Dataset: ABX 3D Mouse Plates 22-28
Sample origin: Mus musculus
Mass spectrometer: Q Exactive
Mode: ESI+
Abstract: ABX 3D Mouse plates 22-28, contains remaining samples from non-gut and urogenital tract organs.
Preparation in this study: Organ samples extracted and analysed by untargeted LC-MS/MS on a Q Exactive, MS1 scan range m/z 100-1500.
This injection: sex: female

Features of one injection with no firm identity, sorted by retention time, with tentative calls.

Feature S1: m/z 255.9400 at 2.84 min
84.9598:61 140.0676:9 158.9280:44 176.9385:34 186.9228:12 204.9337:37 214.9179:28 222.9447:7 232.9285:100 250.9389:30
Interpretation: Reads as inorganic or metal-containing ion. (p = 0.80)

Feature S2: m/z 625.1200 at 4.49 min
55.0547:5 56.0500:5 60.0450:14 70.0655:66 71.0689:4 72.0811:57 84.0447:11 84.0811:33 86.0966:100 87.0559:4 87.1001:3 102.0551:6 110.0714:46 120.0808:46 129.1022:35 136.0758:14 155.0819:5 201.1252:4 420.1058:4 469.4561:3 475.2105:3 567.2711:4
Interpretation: By mass alone: 136.0758 C8H10NO+, 129.1022 C6H13N2O+, 120.0808 C8H10N+, 110.0714 C5H8N3+, 102.0551 C4H8NO2+, 86.0966 C5H12N+, 84.0811 C5H10N+, 84.0447 C4H6NO+, 72.0811 C4H10N+, 70.0655 C4H8N+, 60.0450 C2H6NO+, 56.0500 C3H6N+.

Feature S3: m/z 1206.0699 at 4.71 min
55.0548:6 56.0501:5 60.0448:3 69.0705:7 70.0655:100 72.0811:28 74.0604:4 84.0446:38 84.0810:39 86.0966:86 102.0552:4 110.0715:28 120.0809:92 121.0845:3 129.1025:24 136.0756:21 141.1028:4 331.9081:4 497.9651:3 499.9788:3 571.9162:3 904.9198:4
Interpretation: By mass alone: 136.0756 C8H10NO+, 129.1025 C6H13N2O+, 120.0809 C8H10N+, 110.0715 C5H8N3+, 86.0966 C5H12N+, 84.0810 C5H10N+, 84.0446 C4H6NO+, 72.0811 C4H10N+, 70.0655 C4H8N+, 69.0705 C5H9+, 55.0548 C4H7+.

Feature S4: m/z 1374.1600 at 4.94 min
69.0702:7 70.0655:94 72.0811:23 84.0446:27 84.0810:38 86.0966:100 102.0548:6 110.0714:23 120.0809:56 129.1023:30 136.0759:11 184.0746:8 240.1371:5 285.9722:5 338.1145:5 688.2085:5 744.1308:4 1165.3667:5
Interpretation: By mass alone: 136.0759 C8H10NO+, 129.1023 C6H13N2O+, 120.0809 C8H10N+, 110.0714 C5H8N3+, 102.0548 C4H8NO2+, 86.0966 C5H12N+, 84.0810 C5H10N+, 84.0446 C4H6NO+, 72.0811 C4H10N+, 70.0655 C4H8N+, 69.0702 C5H9+.

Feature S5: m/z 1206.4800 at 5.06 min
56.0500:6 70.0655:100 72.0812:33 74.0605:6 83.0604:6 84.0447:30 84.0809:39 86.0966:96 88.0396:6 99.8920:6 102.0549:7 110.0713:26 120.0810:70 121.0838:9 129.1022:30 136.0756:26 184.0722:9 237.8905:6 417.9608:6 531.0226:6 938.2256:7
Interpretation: By mass alone: 136.0756 C8H10NO+, 129.1022 C6H13N2O+, 120.0810 C8H10N+, 110.0713 C5H8N3+, 102.0549 C4H8NO2+, 88.0396 C3H6NO2+, 86.0966 C5H12N+, 84.0809 C5H10N+, 84.0447 C4H6NO+, 83.0604 C4H7N2+, 74.0605 C3H8NO+, 72.0812 C4H10N+, 70.0655 C4H8N+, 56.0500 C3H6N+.

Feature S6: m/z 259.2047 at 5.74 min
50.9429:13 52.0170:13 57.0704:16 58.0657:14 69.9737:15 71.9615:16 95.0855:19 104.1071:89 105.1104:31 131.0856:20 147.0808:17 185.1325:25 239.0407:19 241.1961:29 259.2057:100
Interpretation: Tentative composition C18H27O+. This scan alone may not settle the call.

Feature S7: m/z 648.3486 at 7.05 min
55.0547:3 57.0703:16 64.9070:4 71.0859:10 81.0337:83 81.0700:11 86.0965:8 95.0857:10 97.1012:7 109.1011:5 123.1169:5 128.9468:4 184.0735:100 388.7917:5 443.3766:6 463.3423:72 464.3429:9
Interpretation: Tentatively the lipid PS 25:3;O (C31H54NO11P, [M+H]+). (p = 0.61).
Peaks: 57.0703 C4H9+; 71.0859 C5H11+; 81.0337 C5H5O+; 81.0700 C6H9+; 86.0965 C5H12N+; 95.0857 C7H11+; 97.1012 C7H13+; 109.1011 C8H13+; 123.1169 C9H15+; 184.0735 C5H15NO4P+; 463.3423 C28H47O5+

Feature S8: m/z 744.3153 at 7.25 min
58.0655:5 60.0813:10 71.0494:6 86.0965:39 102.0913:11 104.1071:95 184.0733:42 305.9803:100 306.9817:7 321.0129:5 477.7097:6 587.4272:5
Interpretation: By mass alone: 104.1071 C5H14NO+, 102.0913 C5H12NO+, 86.0965 C5H12N+, 71.0494 C4H7O+, 60.0813 C3H10N+.

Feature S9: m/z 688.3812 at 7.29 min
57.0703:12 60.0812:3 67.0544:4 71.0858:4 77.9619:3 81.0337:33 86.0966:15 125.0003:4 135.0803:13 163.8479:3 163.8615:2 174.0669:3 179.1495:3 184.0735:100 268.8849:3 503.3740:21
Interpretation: By mass alone: 135.0803 C9H11O+, 86.0966 C5H12N+, 81.0337 C5H5O+, 57.0703 C4H9+. Formula candidates: C36H54N3O10+ (79% of fragment height).

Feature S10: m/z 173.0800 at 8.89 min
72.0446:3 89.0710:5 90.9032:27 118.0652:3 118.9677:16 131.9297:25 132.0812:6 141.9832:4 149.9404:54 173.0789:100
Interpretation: Tentative composition C7H10N4Na+. This ion alone may not settle the call.

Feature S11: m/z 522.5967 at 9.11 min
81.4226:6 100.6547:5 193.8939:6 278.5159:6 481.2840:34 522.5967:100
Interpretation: The ion is C36H76N+. This scan alone may not settle the call.
